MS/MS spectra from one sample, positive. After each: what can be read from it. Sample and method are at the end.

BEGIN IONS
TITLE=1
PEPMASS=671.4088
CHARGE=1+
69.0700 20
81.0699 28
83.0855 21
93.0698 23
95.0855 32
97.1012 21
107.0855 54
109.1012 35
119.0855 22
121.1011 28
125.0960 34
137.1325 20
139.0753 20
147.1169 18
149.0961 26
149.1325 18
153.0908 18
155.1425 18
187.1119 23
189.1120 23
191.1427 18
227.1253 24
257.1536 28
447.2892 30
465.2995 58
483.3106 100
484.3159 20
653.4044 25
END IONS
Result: By mass alone: 149.0961 C10H13O+, 109.1012 C8H13+, 107.0855 C8H11+, 95.0855 C7H11+, 81.0699 C6H9+. Ranked ion formulas (unconfirmed): C38H59N2O6S+, score 0.25. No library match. RT = 6.6 min

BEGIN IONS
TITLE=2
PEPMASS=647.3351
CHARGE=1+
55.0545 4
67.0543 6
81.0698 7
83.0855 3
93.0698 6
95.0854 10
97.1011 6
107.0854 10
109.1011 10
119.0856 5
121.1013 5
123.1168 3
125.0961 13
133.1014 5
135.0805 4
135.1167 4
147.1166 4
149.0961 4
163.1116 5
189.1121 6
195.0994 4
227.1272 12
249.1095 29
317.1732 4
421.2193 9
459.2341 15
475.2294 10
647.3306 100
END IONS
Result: By mass alone: 109.1011 C8H13+, 107.0854 C8H11+, 95.0854 C7H11+, 93.0698 C7H9+, 81.0698 C6H9+. No confident formula. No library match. RT = 6.6 min

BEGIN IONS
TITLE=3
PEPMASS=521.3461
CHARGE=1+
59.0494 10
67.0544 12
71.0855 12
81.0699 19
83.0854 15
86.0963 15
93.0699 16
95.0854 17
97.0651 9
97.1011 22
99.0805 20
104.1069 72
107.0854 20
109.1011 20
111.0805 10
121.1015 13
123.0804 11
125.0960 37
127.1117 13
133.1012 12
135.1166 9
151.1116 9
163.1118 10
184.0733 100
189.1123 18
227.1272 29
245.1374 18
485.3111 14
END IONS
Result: By mass alone: 109.1011 C8H13+, 107.0854 C8H11+, 104.1069 C5H14NO+, 99.0805 C6H11O+, 97.1011 C7H13+. Commonly read as 104.1069 (choline), though other structures fit. No confident formula. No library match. RT = 6.6 min

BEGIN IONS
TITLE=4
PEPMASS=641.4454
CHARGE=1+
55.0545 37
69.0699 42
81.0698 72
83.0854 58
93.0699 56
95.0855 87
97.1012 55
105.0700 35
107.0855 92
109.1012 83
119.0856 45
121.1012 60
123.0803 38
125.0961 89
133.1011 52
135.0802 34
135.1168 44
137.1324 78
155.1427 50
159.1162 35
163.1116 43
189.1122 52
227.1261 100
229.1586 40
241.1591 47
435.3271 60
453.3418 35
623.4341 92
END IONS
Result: Mass differences fit H2O to 623.4341. By mass alone: 137.1324 C10H17+, 109.1012 C8H13+, 107.0855 C8H11+, 95.0855 C7H11+, 81.0698 C6H9+. No confident formula. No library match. RT = 6.5 min

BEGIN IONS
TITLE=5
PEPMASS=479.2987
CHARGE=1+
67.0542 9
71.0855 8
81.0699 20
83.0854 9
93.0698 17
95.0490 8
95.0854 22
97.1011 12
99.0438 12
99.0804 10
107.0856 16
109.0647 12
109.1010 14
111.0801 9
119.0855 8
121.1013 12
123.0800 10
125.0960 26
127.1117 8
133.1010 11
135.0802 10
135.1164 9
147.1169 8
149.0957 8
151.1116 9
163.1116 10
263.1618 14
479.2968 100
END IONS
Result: By mass alone: 109.1010 C8H13+, 107.0856 C8H11+, 95.0854 C7H11+, 93.0698 C7H9+, 81.0699 C6H9+. Ranked ion formulas (unconfirmed): C27H43O7+, score 0.18. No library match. RT = 6.6 min

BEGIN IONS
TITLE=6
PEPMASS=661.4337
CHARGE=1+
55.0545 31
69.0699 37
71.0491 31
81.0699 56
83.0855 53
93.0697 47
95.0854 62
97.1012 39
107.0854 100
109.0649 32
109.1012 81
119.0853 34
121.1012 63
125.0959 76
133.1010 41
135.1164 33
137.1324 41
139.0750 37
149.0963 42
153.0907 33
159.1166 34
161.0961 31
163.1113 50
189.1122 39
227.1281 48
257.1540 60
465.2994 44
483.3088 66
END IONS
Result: By mass alone: 109.1012 C8H13+, 107.0854 C8H11+, 95.0854 C7H11+, 83.0855 C6H11+, 81.0699 C6H9+. Ranked ion formulas (unconfirmed): C37H62N2O6P+, score 0.14. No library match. RT = 6.5 min

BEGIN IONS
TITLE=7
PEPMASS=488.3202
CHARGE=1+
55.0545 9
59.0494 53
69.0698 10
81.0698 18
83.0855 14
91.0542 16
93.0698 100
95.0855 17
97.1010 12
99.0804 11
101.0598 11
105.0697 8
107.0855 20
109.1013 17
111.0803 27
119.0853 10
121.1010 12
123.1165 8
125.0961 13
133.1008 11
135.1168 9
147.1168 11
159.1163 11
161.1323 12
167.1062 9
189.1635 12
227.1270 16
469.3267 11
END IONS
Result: By mass alone: 111.0803 C7H11O+, 107.0855 C8H11+, 93.0698 C7H9+, 81.0698 C6H9+, 59.0494 C3H7O+. Ranked ion formulas (unconfirmed): C25H46NO8+, score 0.30. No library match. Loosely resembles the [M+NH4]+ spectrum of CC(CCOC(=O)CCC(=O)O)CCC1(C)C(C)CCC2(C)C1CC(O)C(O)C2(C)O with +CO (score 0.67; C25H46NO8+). RT = 6.6 min

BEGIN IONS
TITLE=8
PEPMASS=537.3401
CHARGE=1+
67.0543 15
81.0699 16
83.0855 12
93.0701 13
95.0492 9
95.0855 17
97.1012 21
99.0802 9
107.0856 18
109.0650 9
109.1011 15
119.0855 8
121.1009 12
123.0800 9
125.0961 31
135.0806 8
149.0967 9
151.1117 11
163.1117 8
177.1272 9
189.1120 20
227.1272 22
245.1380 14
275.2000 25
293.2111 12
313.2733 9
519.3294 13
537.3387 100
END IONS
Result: Mass differences fit H2O to 519.3294. Tentative composition C30H49O8+. This scan alone may not settle the call. RT = 6.5 min

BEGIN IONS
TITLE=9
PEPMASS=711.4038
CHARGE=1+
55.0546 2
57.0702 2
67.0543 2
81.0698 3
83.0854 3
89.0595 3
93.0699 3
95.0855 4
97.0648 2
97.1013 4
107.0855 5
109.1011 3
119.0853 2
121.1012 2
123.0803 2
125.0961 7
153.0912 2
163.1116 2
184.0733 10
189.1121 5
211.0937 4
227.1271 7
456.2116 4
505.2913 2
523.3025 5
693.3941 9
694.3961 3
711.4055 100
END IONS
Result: Mass differences fit H2O to 693.3941. By mass alone: 109.1011 C8H13+, 107.0855 C8H11+, 97.1013 C7H13+, 95.0855 C7H11+, 83.0854 C6H11+. No confident formula. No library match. RT = 6.6 min

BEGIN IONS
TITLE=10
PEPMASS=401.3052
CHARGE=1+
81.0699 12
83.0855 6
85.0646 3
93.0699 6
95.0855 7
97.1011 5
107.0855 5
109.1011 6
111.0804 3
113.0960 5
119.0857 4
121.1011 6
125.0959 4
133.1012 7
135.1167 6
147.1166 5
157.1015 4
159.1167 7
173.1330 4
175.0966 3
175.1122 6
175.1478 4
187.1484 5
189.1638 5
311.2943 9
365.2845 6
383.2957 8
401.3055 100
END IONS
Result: Mass differences fit H2O to 383.2957, 2 H2O to 365.2845. Fragment formulas: 159.1167 C12H15+, 95.0855 C7H11+, 81.0699 C6H9+. Tentative composition C26H41O3+. RT = 6.5 min.
Candidates for C26H40O3 [M+H]+, with the chance of each: Inecalcitol, CC(CC#CC(C)(C)O)C1CCC2C(=CC=C3CC(O)CC(O)C3)CCCC21C, p=21% | CCC(=O)CCC(C)C1CCC2C3C(=O)C=C4CC(O)CCC4(C)C3CCC12C (in silico), p=5% | CC(=O)C(C)CC(C)C1CCC2C3C(=O)CC4CC(=O)CCC4(C)C3CCC12C, p=5% | CC=C1C(=O)C2C(CCC3(C)C(C(C)CCC=O)CCC23)C2(C)CCC(O)CC12, p=4% | not listed, p=65%

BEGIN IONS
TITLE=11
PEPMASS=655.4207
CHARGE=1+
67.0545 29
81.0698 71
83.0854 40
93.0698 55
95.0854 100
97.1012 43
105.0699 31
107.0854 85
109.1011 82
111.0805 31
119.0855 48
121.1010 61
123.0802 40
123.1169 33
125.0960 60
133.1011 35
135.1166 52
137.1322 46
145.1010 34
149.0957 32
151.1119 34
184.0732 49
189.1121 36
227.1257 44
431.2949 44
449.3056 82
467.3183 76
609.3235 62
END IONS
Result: By mass alone: 109.1011 C8H13+, 107.0854 C8H11+, 95.0854 C7H11+, 93.0698 C7H9+, 81.0698 C6H9+. Ranked ion formulas (unconfirmed): C40H55N4O4+, score 0.14. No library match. RT = 6.5 min

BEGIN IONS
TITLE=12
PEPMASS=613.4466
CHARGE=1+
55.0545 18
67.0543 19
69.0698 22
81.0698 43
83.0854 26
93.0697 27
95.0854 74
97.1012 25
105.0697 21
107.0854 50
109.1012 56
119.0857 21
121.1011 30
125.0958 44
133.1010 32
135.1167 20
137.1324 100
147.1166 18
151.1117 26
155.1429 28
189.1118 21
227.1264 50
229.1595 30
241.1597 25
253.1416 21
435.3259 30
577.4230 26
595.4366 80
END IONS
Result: Mass differences fit H2O to 595.4366. Main product ions: 595.4366 C38H59O5+, 137.1324 C10H17+, 95.0854 C7H11+. Tentative composition C38H61O6+. RT = 6.5 min

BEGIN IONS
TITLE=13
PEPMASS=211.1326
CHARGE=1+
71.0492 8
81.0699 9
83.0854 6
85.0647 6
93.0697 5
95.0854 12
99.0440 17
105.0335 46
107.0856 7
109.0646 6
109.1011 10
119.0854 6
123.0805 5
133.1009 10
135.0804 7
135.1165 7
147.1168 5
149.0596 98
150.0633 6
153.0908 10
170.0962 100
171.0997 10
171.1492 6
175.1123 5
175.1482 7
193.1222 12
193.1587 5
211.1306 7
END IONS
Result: Mass differences fit H2O to 193.1222. Likely formula C12H18O3 ([M+H]+, ion C12H19O3+). RT = 6.6 min

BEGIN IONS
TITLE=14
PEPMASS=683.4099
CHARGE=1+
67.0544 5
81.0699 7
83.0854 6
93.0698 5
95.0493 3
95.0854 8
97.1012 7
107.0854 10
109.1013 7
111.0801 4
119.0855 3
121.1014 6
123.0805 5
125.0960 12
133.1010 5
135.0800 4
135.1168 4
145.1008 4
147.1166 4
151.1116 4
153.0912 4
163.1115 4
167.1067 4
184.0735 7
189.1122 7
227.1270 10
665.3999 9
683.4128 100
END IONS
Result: Mass differences fit H2O to 665.3999. By mass alone: 109.1013 C8H13+, 107.0854 C8H11+, 97.1012 C7H13+, 95.0854 C7H11+, 81.0699 C6H9+. Ranked ion formulas (unconfirmed): C47H55O4+, score 0.48; C35H59N2O11+, score 0.35. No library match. RT = 6.5 min

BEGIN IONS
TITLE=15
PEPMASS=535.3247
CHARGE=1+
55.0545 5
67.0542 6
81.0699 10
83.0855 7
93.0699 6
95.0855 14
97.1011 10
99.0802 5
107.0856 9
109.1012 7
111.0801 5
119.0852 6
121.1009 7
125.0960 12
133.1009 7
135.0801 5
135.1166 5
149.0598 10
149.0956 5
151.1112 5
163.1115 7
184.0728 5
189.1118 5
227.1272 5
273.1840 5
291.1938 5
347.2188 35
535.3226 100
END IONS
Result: By mass alone: 107.0856 C8H11+, 97.1011 C7H13+, 95.0855 C7H11+, 83.0855 C6H11+, 81.0699 C6H9+. Ranked ion formulas (unconfirmed): C28H48NaO8+, score 0.27. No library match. RT = 6.5 min

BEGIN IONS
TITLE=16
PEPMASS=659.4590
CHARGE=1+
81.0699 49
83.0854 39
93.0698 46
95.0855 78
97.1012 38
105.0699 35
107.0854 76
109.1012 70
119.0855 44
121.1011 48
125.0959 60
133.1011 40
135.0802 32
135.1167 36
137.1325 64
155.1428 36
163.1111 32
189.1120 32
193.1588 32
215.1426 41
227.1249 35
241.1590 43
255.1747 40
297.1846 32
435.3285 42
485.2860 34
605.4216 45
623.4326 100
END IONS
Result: By mass alone: 137.1325 C10H17+, 109.1012 C8H13+, 107.0854 C8H11+, 95.0855 C7H11+, 81.0699 C6H9+. No confident formula. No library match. RT = 6.6 min

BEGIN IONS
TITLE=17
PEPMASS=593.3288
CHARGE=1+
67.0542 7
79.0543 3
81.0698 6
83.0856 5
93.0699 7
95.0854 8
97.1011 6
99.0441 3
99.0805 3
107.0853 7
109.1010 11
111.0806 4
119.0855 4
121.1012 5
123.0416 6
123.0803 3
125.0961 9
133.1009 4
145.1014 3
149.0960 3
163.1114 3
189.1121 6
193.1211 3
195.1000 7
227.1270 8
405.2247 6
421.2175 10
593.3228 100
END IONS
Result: By mass alone: 109.1010 C8H13+, 107.0853 C8H11+, 95.0854 C7H11+, 93.0699 C7H9+, 67.0542 C5H7+. No confident formula. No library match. RT = 6.6 min

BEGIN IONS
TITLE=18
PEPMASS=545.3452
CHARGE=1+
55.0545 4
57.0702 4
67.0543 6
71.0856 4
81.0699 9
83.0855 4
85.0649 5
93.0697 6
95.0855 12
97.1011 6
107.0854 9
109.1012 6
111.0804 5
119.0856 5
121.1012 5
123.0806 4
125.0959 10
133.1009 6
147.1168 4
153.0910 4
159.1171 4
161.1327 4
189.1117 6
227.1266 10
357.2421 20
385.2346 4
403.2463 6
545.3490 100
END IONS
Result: Tentative composition C32H49O7+. This scan alone may not settle the call. RT = 6.6 min

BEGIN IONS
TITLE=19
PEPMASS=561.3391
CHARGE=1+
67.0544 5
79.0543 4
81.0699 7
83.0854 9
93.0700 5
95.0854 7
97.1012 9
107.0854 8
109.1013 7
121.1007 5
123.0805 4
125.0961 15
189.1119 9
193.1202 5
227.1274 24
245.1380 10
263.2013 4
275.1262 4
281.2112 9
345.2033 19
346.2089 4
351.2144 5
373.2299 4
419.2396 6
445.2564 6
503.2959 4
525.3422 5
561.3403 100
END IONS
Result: Tentative composition C30H50NaO8+. RT = 6.5 min

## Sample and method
Source given for the study: built environment
Mass spectrometer: Q Exactive
Study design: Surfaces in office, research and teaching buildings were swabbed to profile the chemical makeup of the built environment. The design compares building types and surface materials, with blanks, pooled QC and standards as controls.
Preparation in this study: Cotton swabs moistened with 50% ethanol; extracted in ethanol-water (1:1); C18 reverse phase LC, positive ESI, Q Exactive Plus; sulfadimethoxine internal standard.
Extract: 50% ethanol
Method: C18 positive ESI Q Exactive Plus
Title: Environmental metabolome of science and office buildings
Tags: built environment
